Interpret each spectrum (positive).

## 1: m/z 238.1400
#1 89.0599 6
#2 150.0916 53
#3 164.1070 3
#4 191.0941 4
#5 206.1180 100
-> Low-mass fragments fit 89.0599 C4H9O2+. No confident formula. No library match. Retention time: 3.9 min.

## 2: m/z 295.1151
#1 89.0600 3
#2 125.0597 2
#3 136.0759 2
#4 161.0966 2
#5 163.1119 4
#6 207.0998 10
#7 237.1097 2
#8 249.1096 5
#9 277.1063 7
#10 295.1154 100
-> Tentative composition C13H20NaO6+. (p = 0.85). Retention time: 3.9 min.
Assigned peaks: 89.0600 C4H9O2+; 125.0597 C7H9O2+; 161.0966 C11H13O+; 163.1119 C11H15O+; 207.0998 C10H16NaO3+ (C3H4O3 lost); 237.1097 C11H18NaO4+ (C2H2O2 lost); 249.1096 C12H18NaO4+ (CH2O2 lost); 295.1154 precursor

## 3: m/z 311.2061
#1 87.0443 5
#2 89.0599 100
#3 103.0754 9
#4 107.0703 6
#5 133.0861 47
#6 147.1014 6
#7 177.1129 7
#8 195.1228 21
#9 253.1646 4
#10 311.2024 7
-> Ion C14H31O7+, likely [M+H]+ of C14H30O7; structure open. Likely class: Organooxygen compounds. (p = 0.84). Retention time: 3.9 min.
Assigned peaks: 87.0443 C4H7O2+; 89.0599 C4H9O2+; 103.0754 C5H11O2+; 107.0703 C4H11O3+; 133.0861 C6H13O3+; 147.1014 C7H15O3+; 177.1129 C8H17O4+; 195.1228 C8H19O5+

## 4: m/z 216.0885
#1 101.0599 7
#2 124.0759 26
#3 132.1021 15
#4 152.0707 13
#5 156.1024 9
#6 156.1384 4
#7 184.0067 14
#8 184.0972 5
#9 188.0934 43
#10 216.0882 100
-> Losses from the precursor: CO to 188.0934. Low-mass fragments fit 156.1024 C8H14NO2+, 152.0707 C8H10NO2+, 124.0759 C7H10NO+, 101.0599 C5H9O2+. No confident formula. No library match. Retention time: 3.9 min.

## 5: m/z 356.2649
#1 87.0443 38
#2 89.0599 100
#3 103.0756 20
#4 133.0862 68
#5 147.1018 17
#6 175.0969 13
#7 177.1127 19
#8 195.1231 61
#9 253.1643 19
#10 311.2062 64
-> Ion C16H38NO7+, likely [M+NH4]+ of C16H34O7; structure open. (p = 0.79). Retention time: 4.0 min.
Assigned peaks: 87.0443 C4H7O2+; 89.0599 C4H9O2+; 103.0756 C5H11O2+; 133.0862 C6H13O3+; 147.1018 C7H15O3+; 175.0969 C8H15O4+; 177.1127 C8H17O4+; 195.1231 C8H19O5+; 253.1643 C11H25O6+; 311.2062 C14H31O7+ (C2H7N lost)

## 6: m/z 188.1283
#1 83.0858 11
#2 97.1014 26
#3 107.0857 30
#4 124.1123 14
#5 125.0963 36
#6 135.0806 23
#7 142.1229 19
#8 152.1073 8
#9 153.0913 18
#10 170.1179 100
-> Tentatively 9-amino-9-oxononanoic acid, NC(=O)CCCCCCCC(=O)O (C9H17NO3, [M+H]+). Likely class: Fatty Acyls. (p = 0.53). Retention time: 4.0 min.
Candidates for C9H17NO3 [M+H]+, with the chance of each: 53% 9-amino-9-oxononanoic acid, NC(=O)CCCCCCCC(=O)O; 7% 8-amino-7-oxononanoic acid, CC(N)C(=O)CCCCCC(=O)O; 5% 8-amino-2-methyl-8-oxooctanoic acid, CC(CCCCCC(N)=O)C(=O)O; 35% none of these
Assigned peaks: 83.0858 C6H11+; 97.1014 C7H13+ (C2H5NO3 lost); 107.0857 C8H11+ (CH7NO3 lost); 124.1123 C8H14N+ (CH2O2 + H2O lost); 125.0963 C8H13O+ (CH5NO2 lost); 135.0806 C9H11O+ (2 H2O + NH3 lost); 142.1229 C8H16NO+ (CH2O2 lost); 152.1073 C9H14NO+ (2 H2O lost); 153.0913 C9H13O2+ (H2O + NH3 lost); 170.1179 C9H16NO2+ (H2O lost)

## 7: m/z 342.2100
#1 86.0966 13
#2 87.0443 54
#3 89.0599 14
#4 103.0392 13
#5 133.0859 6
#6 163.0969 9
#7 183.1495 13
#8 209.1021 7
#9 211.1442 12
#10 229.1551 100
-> Low-mass fragments fit 133.0859 C6H13O3+, 103.0392 C4H7O3+, 89.0599 C4H9O2+, 87.0443 C4H7O2+, 86.0966 C5H12N+. No confident formula. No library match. Retention time: 4.0 min.

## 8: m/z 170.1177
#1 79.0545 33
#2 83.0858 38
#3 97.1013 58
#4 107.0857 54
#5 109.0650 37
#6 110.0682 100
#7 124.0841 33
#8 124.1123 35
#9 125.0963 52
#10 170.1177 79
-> Composition C9H16NO2+; not identified further. (p = 1.00). Retention time: 4.1 min.
Assigned peaks: 79.0545 C6H7+ (C3H9NO2 lost); 83.0858 C6H11+ (C3H5NO2 lost); 97.1013 C7H13+ (C2H3NO2 lost); 107.0857 C8H11+ (CH5NO2 lost); 109.0650 C7H9O+ (C2H7NO lost); 124.1123 C8H14N+ (CH2O2 lost); 125.0963 C8H13O+ (CH3NO lost); 170.1177 precursor

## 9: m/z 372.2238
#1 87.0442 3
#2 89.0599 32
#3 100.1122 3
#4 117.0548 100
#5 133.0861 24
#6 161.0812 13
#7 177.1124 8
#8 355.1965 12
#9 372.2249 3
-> [M+NH4]+ of C15H30O9, probably COC(=O)COCCOCCOCCOCCOCCOCCO. Likely class: Carboxylic acids and derivatives. (p = 0.73). Retention time: 4.1 min.
Candidates for C15H30O9 [M+NH4]+, with the chance of each: 73% COC(=O)COCCOCCOCCOCCOCCOCCO; 5% O=C(O)CCOCCOCCOCCOCCOCCOCCO; 22% none of these
Assigned peaks: 89.0599 C4H9O2+ from *CCOCCO; 117.0548 C5H9O3+; 133.0861 C6H13O3+ from *CCOCCOCCO; 161.0812 C7H13O4+; 177.1124 C8H17O4+ from *CCOCCOCCOCCO; 355.1965 C15H31O9+ (NH3 lost); 372.2249 precursor

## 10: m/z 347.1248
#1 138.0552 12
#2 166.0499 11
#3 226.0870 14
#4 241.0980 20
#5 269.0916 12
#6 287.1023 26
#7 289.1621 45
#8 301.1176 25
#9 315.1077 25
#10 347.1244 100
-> Ion C17H19N2O6+, likely [M+H]+ of C17H18N2O6; structure open. (p = 0.78). Retention time: 4.1 min.
Assigned peaks: 138.0552 C7H8NO2+; 166.0499 C8H8NO3+; 226.0870 C14H12NO2+; 241.0980 C14H13N2O2+; 269.0916 C15H13N2O3+ (C2H6O3 lost); 287.1023 C15H15N2O4+ (C2H4O2 lost); 301.1176 C16H17N2O4+ (CH2O2 lost); 347.1244 precursor

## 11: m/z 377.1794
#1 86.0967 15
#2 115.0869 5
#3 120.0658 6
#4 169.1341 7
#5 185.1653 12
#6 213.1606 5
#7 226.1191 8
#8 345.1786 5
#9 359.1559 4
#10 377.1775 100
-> Low-mass fragments fit 169.1341 C9H17N2O+, 120.0658 C4H10NO3+, 115.0869 C5H11N2O+, 86.0967 C5H12N+. Commonly read as 86.0967 (leucine or isoleucine immonium), though other structures fit. No confident formula. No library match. Retention time: 4.1 min.

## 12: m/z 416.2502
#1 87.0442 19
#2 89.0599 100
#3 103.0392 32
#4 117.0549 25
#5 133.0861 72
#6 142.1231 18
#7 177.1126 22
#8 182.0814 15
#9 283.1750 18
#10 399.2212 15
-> Ion C17H38NO10+, likely [M+NH4]+ of C17H34O10; structure open. (p = 0.88). Retention time: 4.1 min.
Candidates for C17H34O10 [M+NH4]+, with the chance of each: 37% COC(=O)COCCOCCOCCOCCOCCOCCOCCO; 7% O=C(O)CCOCCOCCOCCOCCOCCOCCOCCO; 56% none of these
Assigned peaks: 87.0442 C4H7O2+; 89.0599 C4H9O2+; 103.0392 C4H7O3+; 117.0549 C5H9O3+; 133.0861 C6H13O3+; 177.1126 C8H17O4+; 182.0814 C9H12NO3+; 283.1750 C12H27O7+

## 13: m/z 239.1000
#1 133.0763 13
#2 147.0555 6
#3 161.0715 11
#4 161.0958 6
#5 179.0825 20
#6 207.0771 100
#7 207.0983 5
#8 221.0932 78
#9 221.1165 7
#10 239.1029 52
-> Ion C11H15N2O4+, likely [M+H]+ of C11H14N2O4; structure open. (p = 0.83). Retention time: 4.1 min.
Assigned peaks: 133.0763 C8H9N2+; 147.0555 C8H7N2O+ (C3H8O3 lost); 161.0715 C9H9N2O+ (C2H6O3 lost); 179.0825 C9H11N2O2+ (C2H4O2 lost); 207.0771 C10H11N2O3+ (CH4O lost); 221.0932 C11H13N2O3+ (H2O lost); 239.1029 precursor

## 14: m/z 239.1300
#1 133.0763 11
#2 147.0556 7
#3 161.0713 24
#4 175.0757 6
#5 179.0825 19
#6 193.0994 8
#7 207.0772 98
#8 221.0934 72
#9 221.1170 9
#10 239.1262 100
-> Low-mass fragments fit 133.0763 C8H9N2+. No confident formula. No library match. Retention time: 4.1 min.

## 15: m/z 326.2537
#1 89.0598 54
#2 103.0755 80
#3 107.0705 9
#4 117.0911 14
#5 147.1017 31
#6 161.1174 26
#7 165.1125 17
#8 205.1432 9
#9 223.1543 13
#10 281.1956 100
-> Tentative composition C15H36NO6+. (p = 0.59). Retention time: 4.2 min.
Assigned peaks: 89.0598 C4H9O2+; 103.0755 C5H11O2+; 107.0705 C4H11O3+; 117.0911 C6H13O2+; 147.1017 C7H15O3+; 161.1174 C8H17O3+; 165.1125 C7H17O4+; 223.1543 C10H23O5+; 281.1956 C13H29O6+ (C2H7N lost)

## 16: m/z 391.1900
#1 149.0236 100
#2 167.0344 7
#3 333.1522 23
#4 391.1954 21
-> Tentative formulas, best first: C17H31N2O6S+ (75% of fragment height). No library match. Retention time: 4.2 min.

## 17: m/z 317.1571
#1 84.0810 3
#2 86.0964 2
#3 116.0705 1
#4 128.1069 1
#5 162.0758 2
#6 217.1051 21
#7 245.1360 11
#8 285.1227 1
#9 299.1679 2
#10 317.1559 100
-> Low-mass fragments fit 86.0964 C5H12N+, 84.0810 C5H10N+. No confident formula. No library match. Retention time: 4.2 min.

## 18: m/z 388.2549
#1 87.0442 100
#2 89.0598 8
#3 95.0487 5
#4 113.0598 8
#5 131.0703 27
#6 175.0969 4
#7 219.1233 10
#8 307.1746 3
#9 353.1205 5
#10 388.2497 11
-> Tentatively Octaethylene glycol, OCCOCCOCCOCCOCCOCCOCCOCCO (C16H34O9, [M+NH4]+). Likely class: Organooxygen compounds. (p = 0.57). Retention time: 4.3 min.
Candidates for C16H34O9 [M+NH4]+, with the chance of each: 57% Octaethylene glycol, OCCOCCOCCOCCOCCOCCOCCOCCO; 43% none of these
Assigned peaks: 87.0442 C4H7O2+; 89.0598 C4H9O2+; 95.0487 C6H7O+; 113.0598 C6H9O2+; 131.0703 C6H11O3+

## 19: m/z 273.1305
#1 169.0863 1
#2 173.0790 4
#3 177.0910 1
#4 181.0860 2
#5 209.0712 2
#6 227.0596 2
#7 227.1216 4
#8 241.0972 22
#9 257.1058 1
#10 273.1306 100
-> Tentative composition C11H22NaO6+. Another ion of the same compound would help confirm this. Retention time: 4.3 min.

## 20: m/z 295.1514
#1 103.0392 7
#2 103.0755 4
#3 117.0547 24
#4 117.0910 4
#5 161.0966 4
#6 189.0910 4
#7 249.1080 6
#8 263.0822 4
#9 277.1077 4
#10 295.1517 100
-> Low-mass fragments fit 117.0910 C6H13O2+, 117.0547 C5H9O3+, 103.0755 C5H11O2+, 103.0392 C4H7O3+. No confident formula. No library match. Retention time: 4.4 min.

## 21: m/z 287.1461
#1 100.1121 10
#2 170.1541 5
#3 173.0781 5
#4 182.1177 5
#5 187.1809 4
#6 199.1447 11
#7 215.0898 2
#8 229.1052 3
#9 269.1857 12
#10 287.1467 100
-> Tentative composition C12H24NaO6+. A better scan would help confirm this. Retention time: 4.4 min.

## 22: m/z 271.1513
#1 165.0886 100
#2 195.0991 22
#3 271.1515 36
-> Tentative composition C12H24NaO5+. Another ion of the same compound would help confirm this. (p = 0.60). Retention time: 4.4 min.
Assigned peaks: 165.0886 C8H14NaO2+; 195.0991 C9H16NaO3+ (C3H8O2 lost); 271.1515 precursor

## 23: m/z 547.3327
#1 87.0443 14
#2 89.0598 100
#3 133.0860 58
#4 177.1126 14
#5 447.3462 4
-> [M+H]+ of C24H50O13, probably dodecaethylene glycol, OCCOCCOCCOCCOCCOCCOCCOCCOCCOCCOCCOCCO. (p = 0.84). Retention time: 4.4 min.
Candidates for C24H50O13 [M+H]+, with the chance of each: 84% dodecaethylene glycol, OCCOCCOCCOCCOCCOCCOCCOCCOCCOCCOCCOCCO; 16% none of these
Assigned peaks: 87.0443 C4H7O2+; 89.0598 C4H9O2+ from *CCOCCO; 133.0860 C6H13O3+ from *CCOCCOCCO; 177.1126 C8H17O4+ from *CCOCCOCCOCCO

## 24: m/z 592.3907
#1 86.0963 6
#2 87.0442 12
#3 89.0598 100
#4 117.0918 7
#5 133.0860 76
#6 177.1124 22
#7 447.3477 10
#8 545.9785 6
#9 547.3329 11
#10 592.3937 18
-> Ion C26H58NO13+, likely [M+NH4]+ of C26H54O13; structure open. Likely class: Organooxygen compounds. (p = 0.75). Retention time: 4.4 min.
Candidates for C26H54O13 [M+NH4]+, with the chance of each: 30% CCOCCOCCOCCOCCOCCOCCOCCOCCOCCOCCOCCOCCO; 5% OCCOCCOCCOCCOCCOCCCCOCCOCCOCCOCCOCCOCCO; 65% none of these
Assigned peaks: 87.0442 C4H7O2+; 89.0598 C4H9O2+; 117.0918 C6H13O2+; 133.0860 C6H13O3+; 177.1124 C8H17O4+; 547.3329 C24H51O13+ (C2H7N lost); 592.3937 precursor

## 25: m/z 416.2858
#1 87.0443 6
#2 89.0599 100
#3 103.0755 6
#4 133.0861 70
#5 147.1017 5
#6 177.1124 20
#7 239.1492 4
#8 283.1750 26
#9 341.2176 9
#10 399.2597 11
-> Ion C18H42NO9+, likely [M+NH4]+ of C18H38O9; structure open. Likely class: Organooxygen compounds. (p = 0.80). Retention time: 4.4 min.
Candidates for C18H38O9 [M+NH4]+, with the chance of each: 23% 3,6,9,12,15,18,21,24-octaoxahexacosan-1-ol, CCOCCOCCOCCOCCOCCOCCOCCOCCO; 77% none of these
Assigned peaks: 87.0443 C4H7O2+; 89.0599 C4H9O2+; 103.0755 C5H11O2+; 133.0861 C6H13O3+; 147.1017 C7H15O3+; 177.1124 C8H17O4+; 239.1492 C10H23O6+; 283.1750 C12H27O7+; 341.2176 C15H33O8+ (C3H9NO lost); 399.2597 C18H39O9+ (NH3 lost)

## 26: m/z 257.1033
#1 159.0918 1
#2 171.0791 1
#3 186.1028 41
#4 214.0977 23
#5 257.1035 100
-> [M+H]+ of C13H12N4O2, probably Lumiflavin, Cc1cc2nc3c(O)nc(=O)nc-3n(C)c2cc1C. Likely class: Pteridines and derivatives. (p = 0.82). Retention time: 4.5 min.
Candidates for C13H12N4O2 [M+H]+, with the chance of each: 82% Lumiflavin, Cc1cc2nc3c(O)nc(=O)nc-3n(C)c2cc1C; 18% none of these
Assigned peaks: 186.1028 C11H12N3+ (C2HNO2 lost); 214.0977 C12H12N3O+ (HNCO lost); 257.1035 precursor

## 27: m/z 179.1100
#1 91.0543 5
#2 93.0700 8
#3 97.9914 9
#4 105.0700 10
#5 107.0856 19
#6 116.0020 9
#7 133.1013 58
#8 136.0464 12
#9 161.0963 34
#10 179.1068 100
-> No confident formula. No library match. Retention time: 4.5 min.

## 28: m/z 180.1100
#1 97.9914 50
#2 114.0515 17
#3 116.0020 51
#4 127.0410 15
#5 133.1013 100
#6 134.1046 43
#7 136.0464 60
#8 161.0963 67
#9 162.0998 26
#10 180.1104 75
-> Composition C11H15O2+; not identified further. What was isolated is the M+1 isotope of that ion. Retention time: 4.5 min.

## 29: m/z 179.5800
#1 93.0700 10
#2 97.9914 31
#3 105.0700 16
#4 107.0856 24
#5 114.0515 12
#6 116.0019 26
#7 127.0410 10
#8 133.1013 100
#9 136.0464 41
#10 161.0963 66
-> No confident formula. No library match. Retention time: 4.5 min.

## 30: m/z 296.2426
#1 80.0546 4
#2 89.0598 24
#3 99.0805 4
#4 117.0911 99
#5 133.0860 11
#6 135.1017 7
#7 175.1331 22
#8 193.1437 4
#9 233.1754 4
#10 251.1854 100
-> Tentatively CCOCC(C)OCC(C)OCC(C)OCC(C)O (C14H30O5, [M+NH4]+). (p = 0.62). Retention time: 4.6 min.
Candidates for C14H30O5 [M+NH4]+, with the chance of each: 62% CCOCC(C)OCC(C)OCC(C)OCC(C)O; 6% 2-[2-[2-(2-ethoxypropoxy)propoxy]propoxy]propan-1-ol, CCOC(C)COC(C)COC(C)COC(C)CO; 32% none of these
Assigned peaks: 89.0598 C4H9O2+; 117.0911 C6H13O2+; 133.0860 C6H13O3+; 135.1017 C6H15O3+; 233.1754 C12H25O4+ (C2H9NO lost); 251.1854 C12H27O5+ (C2H7N lost)

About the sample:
Sample origin: Pseudo-nitzschia delicatissima
Acquired on: Q-Exactive
Material: culture dissolved organic matter
Extract: unfiltered
Title: Pseudonitzschia Metabolomes
Accession: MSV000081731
